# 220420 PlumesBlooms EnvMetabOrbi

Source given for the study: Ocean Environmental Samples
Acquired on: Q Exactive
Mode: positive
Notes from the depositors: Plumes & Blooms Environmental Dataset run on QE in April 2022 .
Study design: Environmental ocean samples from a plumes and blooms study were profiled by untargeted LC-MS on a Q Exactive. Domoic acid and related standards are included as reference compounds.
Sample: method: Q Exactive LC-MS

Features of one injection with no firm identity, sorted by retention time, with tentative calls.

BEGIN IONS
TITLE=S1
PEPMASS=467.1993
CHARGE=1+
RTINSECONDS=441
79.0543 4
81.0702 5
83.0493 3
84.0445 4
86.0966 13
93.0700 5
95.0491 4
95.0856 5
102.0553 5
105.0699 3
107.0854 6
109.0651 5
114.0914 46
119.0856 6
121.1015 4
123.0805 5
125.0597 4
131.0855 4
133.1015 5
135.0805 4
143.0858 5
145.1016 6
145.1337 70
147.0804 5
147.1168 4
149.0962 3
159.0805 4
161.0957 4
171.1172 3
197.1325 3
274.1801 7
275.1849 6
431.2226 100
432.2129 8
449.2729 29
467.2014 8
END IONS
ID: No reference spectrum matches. No confident formula. Losses from the precursor: HCl to 431.2226. Fragments with one fitting formula: 145.1337 C7H17N2O+, 119.0856 C9H11+, 114.0914 C6H12NO+, 109.0651 C7H9O+, 107.0854 C8H11+, 93.0700 C7H9+, 86.0966 C5H12N+, 81.0702 C6H9+.

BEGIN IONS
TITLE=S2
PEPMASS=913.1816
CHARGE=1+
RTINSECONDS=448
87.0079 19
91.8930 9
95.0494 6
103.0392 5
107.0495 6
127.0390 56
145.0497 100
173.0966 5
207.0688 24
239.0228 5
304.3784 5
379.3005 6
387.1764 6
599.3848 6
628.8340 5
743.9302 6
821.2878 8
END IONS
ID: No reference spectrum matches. No confident formula. Fragments with one fitting formula: 145.0497 C6H9O4+, 127.0390 C6H7O3+, 107.0495 C7H7O+, 103.0392 C4H7O3+, 95.0494 C6H7O+, 87.0079 C3H3O3+.

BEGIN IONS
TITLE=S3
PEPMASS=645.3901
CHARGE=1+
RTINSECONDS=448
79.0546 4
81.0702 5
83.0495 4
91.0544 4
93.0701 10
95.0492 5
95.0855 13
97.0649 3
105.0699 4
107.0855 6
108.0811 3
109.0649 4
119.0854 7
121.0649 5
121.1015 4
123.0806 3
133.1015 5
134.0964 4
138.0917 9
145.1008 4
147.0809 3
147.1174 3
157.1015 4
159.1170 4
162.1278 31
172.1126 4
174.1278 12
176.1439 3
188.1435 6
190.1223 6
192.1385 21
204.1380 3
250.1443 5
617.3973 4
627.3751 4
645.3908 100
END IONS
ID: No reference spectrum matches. Tentative formulas, best first: C39H53N2O6+ 0.38. Fragments with one fitting formula: 174.1278 C12H16N+, 172.1126 C12H14N+, 162.1278 C11H16N+, 159.1170 C12H15+, 157.1015 C12H13+, 147.1174 C11H15+, 138.0917 C8H12NO+, 134.0964 C9H12N+, 123.0806 C8H11O+, 121.1015 C9H13+, 121.0649 C8H9O+, 119.0854 C9H11+, 109.0649 C7H9O+, 108.0811 C7H10N+, 107.0855 C8H11+, 105.0699 C8H9+, 97.0649 C6H9O+, 95.0855 C7H11+, 95.0492 C6H7O+, 93.0701 C7H9+, 91.0544 C7H7+, 83.0495 C5H7O+, 81.0702 C6H9+, 79.0546 C6H7+.

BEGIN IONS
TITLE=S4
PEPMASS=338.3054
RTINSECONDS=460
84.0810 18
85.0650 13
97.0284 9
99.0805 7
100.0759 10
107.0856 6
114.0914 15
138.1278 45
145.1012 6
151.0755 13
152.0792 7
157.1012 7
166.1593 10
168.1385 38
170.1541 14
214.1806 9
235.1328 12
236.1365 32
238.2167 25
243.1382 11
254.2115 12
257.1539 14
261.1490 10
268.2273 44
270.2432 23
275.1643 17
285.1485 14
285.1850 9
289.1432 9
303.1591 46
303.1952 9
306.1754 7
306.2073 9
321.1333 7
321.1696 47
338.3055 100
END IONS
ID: Composition C21H40NO2+; not identified further.
Fragment ions: 338.3055 C21H40NO2+ (precursor); 270.2432 C16H32NO2+; 268.2273 C16H30NO2+; 254.2115 C15H28NO2+; 238.2167 C15H28NO+; 214.1806 C12H24NO2+; 170.1541 C10H20NO+; 168.1385 C10H18NO+; 166.1593 C11H20N+; 157.1012 C12H13+; 151.0755 C9H11O2+; 138.1278 C9H16N+; 114.0914 C6H12NO+; 107.0856 C8H11+; 100.0759 C5H10NO+; 99.0805 C6H11O+; 97.0284 C5H5O2+; 85.0650 C5H9O+; 84.0810 C5H10N+

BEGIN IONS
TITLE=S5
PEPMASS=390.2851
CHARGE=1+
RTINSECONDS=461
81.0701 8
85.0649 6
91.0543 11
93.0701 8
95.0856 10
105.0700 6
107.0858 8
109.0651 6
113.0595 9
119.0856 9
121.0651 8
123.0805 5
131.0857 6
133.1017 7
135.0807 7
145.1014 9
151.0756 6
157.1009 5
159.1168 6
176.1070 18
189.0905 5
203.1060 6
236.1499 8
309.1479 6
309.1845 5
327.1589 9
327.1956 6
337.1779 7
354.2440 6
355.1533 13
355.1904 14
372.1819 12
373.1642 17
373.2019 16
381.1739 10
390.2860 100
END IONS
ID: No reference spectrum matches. No confident formula. Fragments with one fitting formula: 159.1168 C12H15+, 157.1009 C12H13+, 151.0756 C9H11O2+, 135.0807 C9H11O+, 131.0857 C10H11+, 123.0805 C8H11O+, 121.0651 C8H9O+, 119.0856 C9H11+, 113.0595 C6H9O2+, 109.0651 C7H9O+, 107.0858 C8H11+, 105.0700 C8H9+, 95.0856 C7H11+, 93.0701 C7H9+, 91.0543 C7H7+, 85.0649 C5H9O+, 81.0701 C6H9+. Commonly read as 91.0543 (benzyl or tropylium), though other structures fit.

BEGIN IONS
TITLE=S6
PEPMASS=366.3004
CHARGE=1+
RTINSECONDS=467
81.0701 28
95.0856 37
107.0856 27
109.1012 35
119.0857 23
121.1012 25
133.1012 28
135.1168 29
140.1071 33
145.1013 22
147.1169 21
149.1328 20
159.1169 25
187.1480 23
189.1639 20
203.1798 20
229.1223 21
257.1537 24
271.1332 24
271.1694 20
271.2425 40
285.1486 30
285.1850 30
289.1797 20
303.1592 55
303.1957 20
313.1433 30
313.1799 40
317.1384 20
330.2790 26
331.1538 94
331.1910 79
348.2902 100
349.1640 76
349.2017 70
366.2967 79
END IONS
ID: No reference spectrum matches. No confident formula. Losses from the precursor: H2O to 348.2902, 2 H2O to 330.2790. Fragments with one fitting formula: 159.1169 C12H15+, 149.1328 C11H17+, 147.1169 C11H15+, 140.1071 C8H14NO+, 135.1168 C10H15+, 121.1012 C9H13+, 119.0857 C9H11+, 109.1012 C8H13+, 107.0856 C8H11+, 95.0856 C7H11+, 81.0701 C6H9+.

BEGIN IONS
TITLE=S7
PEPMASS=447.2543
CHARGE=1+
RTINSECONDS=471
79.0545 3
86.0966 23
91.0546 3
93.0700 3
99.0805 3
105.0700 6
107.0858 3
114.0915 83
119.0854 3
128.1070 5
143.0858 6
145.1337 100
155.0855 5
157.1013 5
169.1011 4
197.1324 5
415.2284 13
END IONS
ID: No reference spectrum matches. No confident formula. Losses from the precursor: CH4O to 415.2284. Fragments with one fitting formula: 157.1013 C12H13+, 155.0855 C12H11+, 145.1337 C7H17N2O+, 143.0858 C11H11+, 128.1070 C7H14NO+, 114.0915 C6H12NO+, 105.0700 C8H9+, 86.0966 C5H12N+. Commonly read as 86.0966 (leucine or isoleucine immonium), though other structures fit.

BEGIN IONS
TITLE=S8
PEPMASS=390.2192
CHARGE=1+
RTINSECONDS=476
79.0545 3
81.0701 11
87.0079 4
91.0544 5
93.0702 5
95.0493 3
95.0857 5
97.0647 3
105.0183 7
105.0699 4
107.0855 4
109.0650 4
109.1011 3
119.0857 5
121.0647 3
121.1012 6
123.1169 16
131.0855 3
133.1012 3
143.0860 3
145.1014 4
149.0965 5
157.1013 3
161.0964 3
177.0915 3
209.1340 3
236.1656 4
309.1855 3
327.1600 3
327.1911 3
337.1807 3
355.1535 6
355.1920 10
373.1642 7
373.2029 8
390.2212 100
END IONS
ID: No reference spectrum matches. No confident formula. Fragments with one fitting formula: 157.1013 C12H13+, 149.0965 C10H13O+, 143.0860 C11H11+, 131.0855 C10H11+, 123.1169 C9H15+, 121.1012 C9H13+, 121.0647 C8H9O+, 119.0857 C9H11+, 109.1011 C8H13+, 109.0650 C7H9O+, 107.0855 C8H11+, 105.0699 C8H9+, 105.0183 C3H5O4+, 97.0647 C6H9O+, 95.0857 C7H11+, 95.0493 C6H7O+, 93.0702 C7H9+, 91.0544 C7H7+, 87.0079 C3H3O3+, 81.0701 C6H9+, 79.0545 C6H7+. Commonly read as 91.0544 (benzyl or tropylium), though other structures fit.

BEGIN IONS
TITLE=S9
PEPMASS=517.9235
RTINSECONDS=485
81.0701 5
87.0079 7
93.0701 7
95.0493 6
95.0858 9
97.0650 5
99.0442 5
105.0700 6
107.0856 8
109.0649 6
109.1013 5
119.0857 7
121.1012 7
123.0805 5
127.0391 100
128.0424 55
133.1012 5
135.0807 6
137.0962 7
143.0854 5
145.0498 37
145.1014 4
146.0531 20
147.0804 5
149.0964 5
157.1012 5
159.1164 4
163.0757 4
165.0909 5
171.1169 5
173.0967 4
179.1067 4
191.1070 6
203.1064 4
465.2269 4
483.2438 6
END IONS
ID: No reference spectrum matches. No confident formula. Fragments with one fitting formula: 145.0498 C6H9O4+, 137.0962 C9H13O+, 135.0807 C9H11O+, 127.0391 C6H7O3+, 121.1012 C9H13+, 119.0857 C9H11+, 109.0649 C7H9O+, 107.0856 C8H11+, 105.0700 C8H9+, 99.0442 C5H7O2+, 97.0650 C6H9O+, 95.0858 C7H11+, 95.0493 C6H7O+, 93.0701 C7H9+, 87.0079 C3H3O3+.

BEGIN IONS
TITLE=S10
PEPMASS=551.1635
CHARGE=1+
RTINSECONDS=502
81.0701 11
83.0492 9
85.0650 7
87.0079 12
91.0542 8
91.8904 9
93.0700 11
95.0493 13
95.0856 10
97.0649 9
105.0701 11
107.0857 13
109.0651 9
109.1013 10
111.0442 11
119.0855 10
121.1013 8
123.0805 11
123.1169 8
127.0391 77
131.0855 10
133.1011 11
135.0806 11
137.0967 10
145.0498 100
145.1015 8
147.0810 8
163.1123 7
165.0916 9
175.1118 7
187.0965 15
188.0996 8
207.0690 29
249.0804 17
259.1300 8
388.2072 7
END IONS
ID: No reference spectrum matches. Tentative formulas, best first: C19H35O16S+ 0.12. Fragments with one fitting formula: 165.0916 C10H13O2+, 163.1123 C11H15O+, 145.0498 C6H9O4+, 137.0967 C9H13O+, 135.0806 C9H11O+, 131.0855 C10H11+, 127.0391 C6H7O3+, 123.1169 C9H15+, 123.0805 C8H11O+, 121.1013 C9H13+, 119.0855 C9H11+, 111.0442 C6H7O2+, 109.1013 C8H13+, 109.0651 C7H9O+, 107.0857 C8H11+, 105.0701 C8H9+, 97.0649 C6H9O+, 95.0856 C7H11+, 95.0493 C6H7O+, 93.0700 C7H9+, 91.0542 C7H7+, 87.0079 C3H3O3+, 85.0650 C5H9O+, 83.0492 C5H7O+, 81.0701 C6H9+.

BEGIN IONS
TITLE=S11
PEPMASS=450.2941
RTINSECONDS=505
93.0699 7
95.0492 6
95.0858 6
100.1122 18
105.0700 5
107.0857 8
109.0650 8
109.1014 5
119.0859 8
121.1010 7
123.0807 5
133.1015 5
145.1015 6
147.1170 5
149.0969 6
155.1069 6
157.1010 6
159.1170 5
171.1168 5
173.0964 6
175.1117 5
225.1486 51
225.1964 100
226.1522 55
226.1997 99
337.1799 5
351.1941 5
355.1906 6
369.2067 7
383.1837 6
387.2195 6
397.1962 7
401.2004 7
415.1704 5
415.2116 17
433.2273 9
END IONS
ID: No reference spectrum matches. No confident formula. Fragments with one fitting formula: 171.1168 C13H15+, 159.1170 C12H15+, 157.1010 C12H13+, 155.1069 C9H15O2+, 147.1170 C11H15+, 123.0807 C8H11O+, 121.1010 C9H13+, 119.0859 C9H11+, 109.0650 C7H9O+, 107.0857 C8H11+, 105.0700 C8H9+, 100.1122 C6H14N+, 95.0858 C7H11+, 95.0492 C6H7O+, 93.0699 C7H9+.

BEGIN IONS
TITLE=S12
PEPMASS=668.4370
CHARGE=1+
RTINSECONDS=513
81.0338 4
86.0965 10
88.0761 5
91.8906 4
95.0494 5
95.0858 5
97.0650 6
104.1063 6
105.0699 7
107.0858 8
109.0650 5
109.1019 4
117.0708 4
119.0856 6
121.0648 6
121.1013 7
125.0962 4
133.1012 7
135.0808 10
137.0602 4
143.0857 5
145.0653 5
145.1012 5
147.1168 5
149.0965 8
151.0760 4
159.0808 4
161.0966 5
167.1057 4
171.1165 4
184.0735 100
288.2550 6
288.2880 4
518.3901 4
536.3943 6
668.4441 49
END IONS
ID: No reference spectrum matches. No confident formula. Fragments with one fitting formula: 149.0965 C10H13O+, 135.0808 C9H11O+, 121.1013 C9H13+, 121.0648 C8H9O+, 119.0856 C9H11+, 109.0650 C7H9O+, 107.0858 C8H11+, 105.0699 C8H9+, 97.0650 C6H9O+, 86.0965 C5H12N+.

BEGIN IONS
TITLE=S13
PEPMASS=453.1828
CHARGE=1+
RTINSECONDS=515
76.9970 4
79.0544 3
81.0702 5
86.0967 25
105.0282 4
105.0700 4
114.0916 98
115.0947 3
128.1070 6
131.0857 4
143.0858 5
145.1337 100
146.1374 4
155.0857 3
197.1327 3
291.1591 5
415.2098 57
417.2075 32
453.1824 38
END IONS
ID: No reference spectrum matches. No confident formula. Losses from the precursor: HCl to 417.2075. Fragments with one fitting formula: 145.1337 C7H17N2O+, 143.0858 C11H11+, 128.1070 C7H14NO+, 114.0916 C6H12NO+, 86.0967 C5H12N+. Commonly read as 86.0967 (leucine or isoleucine immonium), though other structures fit.

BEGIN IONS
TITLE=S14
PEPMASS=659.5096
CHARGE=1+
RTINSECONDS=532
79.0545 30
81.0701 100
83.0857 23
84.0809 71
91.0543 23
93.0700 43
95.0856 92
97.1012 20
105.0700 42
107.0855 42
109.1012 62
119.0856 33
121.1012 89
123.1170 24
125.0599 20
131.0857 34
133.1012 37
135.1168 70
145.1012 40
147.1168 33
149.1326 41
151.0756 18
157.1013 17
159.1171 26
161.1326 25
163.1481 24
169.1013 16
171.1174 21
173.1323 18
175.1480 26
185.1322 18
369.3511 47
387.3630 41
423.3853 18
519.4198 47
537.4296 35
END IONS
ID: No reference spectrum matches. No confident formula. Fragments with one fitting formula: 173.1323 C13H17+, 171.1174 C13H15+, 169.1013 C13H13+, 163.1481 C12H19+, 161.1326 C12H17+, 159.1171 C12H15+, 157.1013 C12H13+, 151.0756 C9H11O2+, 149.1326 C11H17+, 147.1168 C11H15+, 135.1168 C10H15+, 131.0857 C10H11+, 125.0599 C7H9O2+, 123.1170 C9H15+, 121.1012 C9H13+, 119.0856 C9H11+, 109.1012 C8H13+, 107.0855 C8H11+, 105.0700 C8H9+, 97.1012 C7H13+, 95.0856 C7H11+, 93.0700 C7H9+, 91.0543 C7H7+, 84.0809 C5H10N+, 83.0857 C6H11+, 81.0701 C6H9+, 79.0545 C6H7+. Commonly read as 91.0543 (benzyl or tropylium), 84.0809 (lysine or pipecolate immonium), though other structures fit.

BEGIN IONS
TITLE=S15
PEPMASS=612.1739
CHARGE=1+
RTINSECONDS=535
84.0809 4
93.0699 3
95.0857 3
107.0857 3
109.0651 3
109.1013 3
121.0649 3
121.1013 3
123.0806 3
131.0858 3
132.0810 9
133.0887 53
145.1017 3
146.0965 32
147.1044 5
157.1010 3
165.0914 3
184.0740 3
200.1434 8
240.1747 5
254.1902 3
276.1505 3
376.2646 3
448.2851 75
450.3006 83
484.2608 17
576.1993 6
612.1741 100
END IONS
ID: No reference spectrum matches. No confident formula. Fragments with one fitting formula: 146.0965 C10H12N+, 132.0810 C9H10N+, 84.0809 C5H10N+.

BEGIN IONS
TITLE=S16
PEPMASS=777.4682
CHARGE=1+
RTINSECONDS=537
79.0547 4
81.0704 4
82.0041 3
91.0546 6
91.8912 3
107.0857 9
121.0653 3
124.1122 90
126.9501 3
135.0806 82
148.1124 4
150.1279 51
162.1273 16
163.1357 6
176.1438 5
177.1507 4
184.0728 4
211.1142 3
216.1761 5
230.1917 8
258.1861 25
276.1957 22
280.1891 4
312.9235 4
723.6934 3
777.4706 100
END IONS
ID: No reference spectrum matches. No confident formula. Fragments with one fitting formula: 150.1279 C10H16N+, 135.0806 C9H11O+, 124.1122 C8H14N+, 107.0857 C8H11+, 91.0546 C7H7+.
